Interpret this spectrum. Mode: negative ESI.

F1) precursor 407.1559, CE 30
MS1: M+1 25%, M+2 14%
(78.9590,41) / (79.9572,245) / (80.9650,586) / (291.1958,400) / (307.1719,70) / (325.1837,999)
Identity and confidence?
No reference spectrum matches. Ranked ion formulas (unconfirmed): C18H31O6S2- 0.18. Eluted at 322 s.

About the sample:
Sample origin: Mus musculus
Acquired on: Thermo Orbitrap Exploris 120
Treatment: sodium fluoride (gavage)
Extract: 80% methanol-water
Dose: 24 mg/kg
Time: 8 weeks
Strain: C57BL/6J
Material: ileal contents
Project: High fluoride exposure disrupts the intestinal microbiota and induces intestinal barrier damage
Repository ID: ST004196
